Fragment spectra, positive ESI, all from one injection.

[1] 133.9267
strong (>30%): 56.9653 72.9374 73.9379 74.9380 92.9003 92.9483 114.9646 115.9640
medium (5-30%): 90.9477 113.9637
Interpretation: Likely inorganic or metal-containing ion. Estimated probability 0.80. Retention 0.1 min.

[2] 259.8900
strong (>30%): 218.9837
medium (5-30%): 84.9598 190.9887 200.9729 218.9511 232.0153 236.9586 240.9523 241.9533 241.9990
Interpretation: Likely inorganic or metal-containing ion. Estimated probability 0.65. Retention 0.2 min.

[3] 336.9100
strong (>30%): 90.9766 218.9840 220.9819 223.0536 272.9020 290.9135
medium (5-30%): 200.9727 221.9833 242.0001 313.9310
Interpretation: Unknown. Retention 0.2 min.

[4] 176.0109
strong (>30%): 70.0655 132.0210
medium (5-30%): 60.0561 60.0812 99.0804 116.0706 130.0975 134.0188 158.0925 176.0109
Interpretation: Mass differences fit CO2 to 132.0210. Retention 0.2 min.

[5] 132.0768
strong (>30%): 90.0550 [C3H8NO2+ (CH2N2 lost)] 132.0768 [C4H10N3O2+ (precursor)]
weak (<5%): 86.0965 87.0553 114.0662 114.0913
Interpretation: [M+H]+ of C4H9N3O2, probably Creatine, CN(CC(=O)O)C(=N)N. Likely class: Carboxylic acids and derivatives. Estimated probability 0.88. Retention 0.3 min.
Structure candidates for C4H9N3O2 [M+H]+, most likely first: Creatine, CN(CC(=O)O)C(=N)N 88%; something else 12%

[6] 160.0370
strong (>30%): 116.0471 [C6H7NNa+ (CO2 lost)]
medium (5-30%): 101.0196 118.0461 119.0301 142.0461 147.0250 160.0369 [C7H7NNaO2+ (precursor)]
weak (<5%): 101.0597 117.0504 137.0406
Interpretation: Ion formula probably C7H7NNaO2+. The call may need more than this one scan. Estimated probability 0.82. Retention 0.3 min.
Structure candidates for C7H7NO2 [M+Na]+, most likely first: 2-Pyridylacetic acid, O=C(O)Cc1ccccn1 13%; something else 87%

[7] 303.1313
strong (>30%): 144.1019 [C7H14NO2+ (C7H6NNaO2 lost)] 158.1176 [C8H16NO2+ (C6H4NNaO2 lost)] 160.0369 [C7H7NNaO2+ (C7H13NO2 lost)] 166.0838 [C7H13NNaO2+ (C7H7NO2 lost)]
medium (5-30%): 112.8957 116.0471 [C6H7NNa+ (C8H13NO4 lost)] 146.0925 159.1215 160.1081 218.9839
Interpretation: Ion formula probably C14H20N2NaO4+. Estimated probability 0.53. Retention 0.3 min.

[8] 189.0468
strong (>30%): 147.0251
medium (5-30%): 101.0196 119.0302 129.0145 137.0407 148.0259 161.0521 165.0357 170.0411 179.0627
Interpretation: Probably not a sample metabolite as such: magnesium adduct ion, MgC3H9N4O4+. Estimated probability 0.70. Retention 0.3 min.

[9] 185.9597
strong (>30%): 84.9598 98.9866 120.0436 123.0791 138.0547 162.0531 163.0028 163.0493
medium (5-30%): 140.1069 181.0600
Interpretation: Not annotated. Retention 0.3 min.

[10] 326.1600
strong (>30%): 182.0579 [C9H10O4+•]
medium (5-30%): 110.0715 138.0553 [C7H8NO2+ (C9H16O4 lost)] 144.1018 [C7H14NO2+ (C9H10O4 lost)] 156.0768 166.0839 167.0875 169.9861 183.0613 184.0552
Interpretation: Ion formula probably C16H24NO6+. The call may need more than this one scan. Estimated probability 0.65. Retention 0.3 min.

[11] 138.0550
strong (>30%): 138.0550 [C7H8NO2+ (precursor)]
medium (5-30%): 121.0396
weak (<5%): 92.0494 [C6H6N+ (CH2O2 lost)] 94.0399 94.0651 [C6H8N+ (CO2 lost)] 95.0604 96.0444 [C5H6NO+ (C2H2O lost)] 110.0349 110.0601 [C6H8NO+ (CO lost)] 119.0362 [C7H5NO+•]
Interpretation: Ion formula probably C7H8NO2+. Estimated probability 0.67. Retention 0.3 min.

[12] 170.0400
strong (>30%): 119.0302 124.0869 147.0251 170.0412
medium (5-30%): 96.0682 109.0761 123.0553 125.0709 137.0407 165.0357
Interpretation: Fragments with one fitting formula: 123.0553 C6H7N2O+. Retention 0.3 min.

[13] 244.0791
strong (>30%): 70.0655 [C4H8N+ (C4H7NaO6 lost)] 84.0809 [C5H10N+ (C3H5NaO6 lost)] 112.0505 116.0706 [C5H10NO2+ (C3H5NaO4 lost)] 244.0789 [C8H15NNaO6+ (precursor)]
medium (5-30%): 84.0445 [C4H6NO+ (C4H9NaO5 lost)] 203.0523 [C6H12NaO6+ (C2H3N lost)] 226.0684 [C8H13NNaO5+ (H2O lost)] 226.1192 227.1026
Interpretation: C8H15NNaO6+; most likely C8H15NO6 as [M+Na]+. No structure assigned. Likely class: Organooxygen compounds. Estimated probability 0.83. Retention 0.3 min.
Structure candidates for C8H15NO6 [M+Na]+, most likely first: N-acetylglucosamine, CC(=O)NC1C(O)OC(CO)C(O)C1O 25%; CN(C=O)C1C(O)OC(CO)C(O)C1O 14%; N-Acetyl-D-Mannosamine, CC(=O)NC(C=O)C(O)C(O)C(O)CO 9%; something else 52%

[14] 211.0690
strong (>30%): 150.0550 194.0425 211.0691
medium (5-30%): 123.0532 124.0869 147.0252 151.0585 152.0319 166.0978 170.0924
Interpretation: The ion is C7H12N2NaO4+. Retention 0.3 min.

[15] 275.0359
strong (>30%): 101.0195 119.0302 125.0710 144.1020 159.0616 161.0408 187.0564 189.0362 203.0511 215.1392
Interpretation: Mass differences fit C3H2O3 to 189.0362. Retention 0.3 min.

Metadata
Organism: Mus musculus
Acquired on: Q Exactive
Preparation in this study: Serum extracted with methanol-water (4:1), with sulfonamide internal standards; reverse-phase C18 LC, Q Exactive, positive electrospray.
Extract: methanol-water (4:1)
Strain: C57BL/6N
Method: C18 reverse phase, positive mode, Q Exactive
Treatment: sleep deprivation
Material: serum
Data set: ONR Primary - plasma
